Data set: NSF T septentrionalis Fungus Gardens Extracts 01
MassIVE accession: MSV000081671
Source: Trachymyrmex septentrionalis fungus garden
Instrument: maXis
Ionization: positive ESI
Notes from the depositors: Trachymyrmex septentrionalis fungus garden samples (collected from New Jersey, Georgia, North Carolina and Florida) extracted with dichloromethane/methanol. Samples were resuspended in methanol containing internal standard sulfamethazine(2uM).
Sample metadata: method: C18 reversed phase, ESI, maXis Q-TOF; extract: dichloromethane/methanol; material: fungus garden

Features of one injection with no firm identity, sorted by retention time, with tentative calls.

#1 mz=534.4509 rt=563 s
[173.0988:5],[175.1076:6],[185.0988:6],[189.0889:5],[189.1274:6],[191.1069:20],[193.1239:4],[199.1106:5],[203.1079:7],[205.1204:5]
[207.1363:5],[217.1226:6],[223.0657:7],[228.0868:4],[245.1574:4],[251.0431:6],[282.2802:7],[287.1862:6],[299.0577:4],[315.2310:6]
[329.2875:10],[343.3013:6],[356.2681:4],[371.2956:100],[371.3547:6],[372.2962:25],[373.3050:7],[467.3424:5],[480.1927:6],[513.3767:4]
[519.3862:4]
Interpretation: Tentative composition C33H60NO4+. Some main peaks are unassigned, so the spectrum may be mixed.

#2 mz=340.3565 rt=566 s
[256.2634:57] = C16H34NO+ loss of C6H12,[257.2648:13],[284.2944:35] = C18H38NO+ loss of C4H8,[285.2990:7],[338.3417:14],[340.3575:100] = C22H46NO+ (precursor)
Interpretation: Tentative composition C22H46NO+. The call may need more than this one scan. Confidence 0.57.

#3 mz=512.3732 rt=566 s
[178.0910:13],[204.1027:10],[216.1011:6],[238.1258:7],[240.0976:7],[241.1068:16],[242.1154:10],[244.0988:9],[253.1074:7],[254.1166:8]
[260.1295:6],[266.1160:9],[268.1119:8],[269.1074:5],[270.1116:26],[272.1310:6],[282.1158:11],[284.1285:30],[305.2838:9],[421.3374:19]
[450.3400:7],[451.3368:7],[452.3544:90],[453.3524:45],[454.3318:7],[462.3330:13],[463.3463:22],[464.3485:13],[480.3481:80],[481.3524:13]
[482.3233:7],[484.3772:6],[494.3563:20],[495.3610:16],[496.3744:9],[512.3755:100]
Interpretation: Composition C32H50NO4+; not identified further. Another ion of the same compound would help confirm this.

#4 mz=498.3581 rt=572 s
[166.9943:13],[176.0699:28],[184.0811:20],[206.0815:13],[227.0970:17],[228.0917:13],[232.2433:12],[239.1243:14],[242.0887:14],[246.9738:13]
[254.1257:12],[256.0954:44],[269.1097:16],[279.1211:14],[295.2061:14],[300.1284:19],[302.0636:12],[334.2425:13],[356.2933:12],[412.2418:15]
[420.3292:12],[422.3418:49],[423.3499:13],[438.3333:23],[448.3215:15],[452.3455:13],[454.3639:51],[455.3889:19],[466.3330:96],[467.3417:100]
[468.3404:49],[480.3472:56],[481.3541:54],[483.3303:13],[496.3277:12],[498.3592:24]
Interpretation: C31H48NO4+; most likely C31H47NO4 as [M+H]+. No structure assigned.

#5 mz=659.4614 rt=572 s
[191.1434:7] = C13H19O+,[210.0859:8],[221.0777:8],[224.1528:7],[237.1338:6] = C10H21O6+,[239.0963:25],[269.1470:8] = C11H22N2NaO4+,[269.1911:6],[277.1446:7],[335.1989:6]
[335.2656:8] = C18H36N2NaO2+,[353.2055:19],[355.2628:6] = C24H35O2+,[381.2762:7],[395.2216:7],[417.2656:16],[443.3271:11] = C27H43N2O3+,[446.2493:6] = C23H37NNaO6+,[465.3302:37],[469.2805:6]
[473.0105:7],[521.2853:6],[533.2944:6],[547.3375:17] = C28H48N2NaO7+ loss of C8H16,[548.3353:6],[577.4563:30],[578.4686:11],[599.4428:58] = C36H59N2O5+ loss of H5NaO2,[600.4407:40],[601.4764:6]
[603.5572:6],[617.4655:6],[656.4488:6],[657.4210:8],[657.4803:8],[659.4617:100] = C36H64N2NaO7+ (precursor)
Interpretation: Tentative composition C36H64N2NaO7+. A better scan would help confirm this. Confidence 0.75.

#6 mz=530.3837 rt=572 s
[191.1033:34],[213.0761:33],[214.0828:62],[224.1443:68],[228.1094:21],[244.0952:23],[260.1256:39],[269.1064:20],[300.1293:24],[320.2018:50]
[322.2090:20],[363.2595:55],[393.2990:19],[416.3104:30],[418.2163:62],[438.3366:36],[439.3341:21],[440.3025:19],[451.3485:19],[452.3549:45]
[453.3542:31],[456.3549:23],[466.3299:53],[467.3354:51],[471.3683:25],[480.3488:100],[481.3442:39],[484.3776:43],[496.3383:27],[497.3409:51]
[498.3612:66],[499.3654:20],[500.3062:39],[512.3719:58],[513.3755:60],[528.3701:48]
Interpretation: Composition C32H52NO5+; not identified further.

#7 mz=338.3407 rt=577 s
[256.2631:47] = C16H34NO+ loss of C6H10,[257.2668:6],[284.2969:5],[338.3411:100] = C22H44NO+ (precursor)
Interpretation: [M+H]+ of C22H43NO; a weak lead is N-cyclohexylhexadecanamide, CCCCCCCCCCCCCCCC(=O)NC1CCCCC1 or something close to it. A better scan would help confirm this. Confidence 0.67.
Ranked candidates for C22H43NO [M+H]+: N-cyclohexylhexadecanamide, CCCCCCCCCCCCCCCC(=O)NC1CCCCC1 (0.67); other (0.33)

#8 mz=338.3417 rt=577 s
[167.9921:6],[256.2638:74] = C16H34NO+ loss of C6H10,[257.2655:11],[284.2938:7] = C18H38NO+ loss of C4H6,[338.3410:100] = C22H44NO+ (precursor)
Interpretation: [M+H]+ of C22H43NO; a weak lead is N-cyclohexylhexadecanamide, CCCCCCCCCCCCCCCC(=O)NC1CCCCC1 or something close to it. A better scan would help confirm this. Confidence 0.67.
Ranked candidates for C22H43NO [M+H]+: N-cyclohexylhexadecanamide, CCCCCCCCCCCCCCCC(=O)NC1CCCCC1 (0.67); other (0.33)

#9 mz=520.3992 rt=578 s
[177.0931:5],[191.1072:15] = C12H15O2+,[209.1200:8],[232.1345:10],[250.1444:100] = C14H20NO3+,[251.0466:52],[251.1488:17],[278.1376:26] = C15H20NO4+,[296.1516:25],[377.1883:15]
[408.2714:20],[409.2780:6],[503.3228:6],[520.3989:34] = C31H54NO5+ (precursor)
Interpretation: Tentative composition C31H54NO5+. A better scan would help confirm this. Confidence 0.77.

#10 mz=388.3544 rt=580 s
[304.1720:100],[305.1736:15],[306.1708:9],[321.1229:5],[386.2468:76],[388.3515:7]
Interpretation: Composition C24H47NNaO+; not identified further. Another ion of the same compound would help confirm this. Some main peaks are unassigned, so the spectrum may be mixed.

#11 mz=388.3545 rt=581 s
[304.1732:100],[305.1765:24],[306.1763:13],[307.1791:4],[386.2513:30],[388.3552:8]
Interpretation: Composition C24H47NNaO+; not identified further. Another ion of the same compound would help confirm this. Some main peaks are unassigned, so the spectrum may be mixed.

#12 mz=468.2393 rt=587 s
[175.1119:5] = C12H15O+,[189.1281:100] = C13H17O+,[190.1312:9],[300.0534:7],[301.2515:8],[356.1148:14],[412.1755:77] = C23H26NO6+ loss of C4H8,[413.1813:20],[414.1717:6],[468.2393:8] = C27H34NO6+ (precursor)
Interpretation: Tentative composition C27H34NO6+. A better scan would help confirm this. Confidence 0.56.

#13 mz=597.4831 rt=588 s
[190.1245:6],[192.1381:18] = C12H18NO+,[216.1008:4] = C13H14NO2+,[218.1169:6] = C13H16NO2+,[220.0967:9] = C12H14NO3+,[220.1331:5] = C13H18NO2+,[236.1256:13],[246.1107:4],[262.1076:18] = C14H16NO4+,[264.1232:100] = C14H18NO4+
[265.1268:16],[266.1250:6],[282.1342:19] = C14H20NO5+,[283.1365:4]
Interpretation: Tentative composition C34H65N2O6+. Another ion of the same compound would help confirm this. Confidence 0.63.

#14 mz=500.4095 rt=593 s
[251.0463:6],[318.2783:29] = C21H36NO+ loss of C11H18O2,[319.2826:6],[346.2736:46] = C22H36NO2+ loss of C10H18O,[347.2772:8],[348.2770:4],[364.2840:100] = C22H38NO3+ loss of C10H16,[365.2871:23],[366.2916:4],[498.3685:5]
Interpretation: Tentative composition C32H54NO3+. Another ion of the same compound would help confirm this. Confidence 0.61.

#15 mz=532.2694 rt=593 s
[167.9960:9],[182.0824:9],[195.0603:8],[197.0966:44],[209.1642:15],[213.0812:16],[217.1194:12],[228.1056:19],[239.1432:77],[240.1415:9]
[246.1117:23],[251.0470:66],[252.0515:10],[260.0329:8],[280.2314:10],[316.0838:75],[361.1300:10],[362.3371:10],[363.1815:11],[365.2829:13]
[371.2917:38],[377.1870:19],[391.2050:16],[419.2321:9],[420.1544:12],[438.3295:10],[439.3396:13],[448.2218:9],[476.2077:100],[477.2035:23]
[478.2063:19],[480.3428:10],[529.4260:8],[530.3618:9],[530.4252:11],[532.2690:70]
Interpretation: Neutral losses: C4H8 to 476.2077. Ranked ion formulas (unconfirmed): C27H43NNaO6S+ (score 0.10, explains 78%).

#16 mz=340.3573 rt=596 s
[256.2633:30] = C16H34NO+ loss of C6H12,[257.2705:3],[258.2660:1],[259.8747:1],[338.3430:4],[340.3581:100] = C22H46NO+ (precursor)
Interpretation: C22H46NO+; most likely C22H45NO as [M+H]+. No structure assigned. Confidence 0.88.
Ranked candidates for C22H45NO [M+H]+: N-hexylhexadecanamide, CCCCCCCCCCCCCCCC(=O)NCCCCCC (0.13); other (0.87)
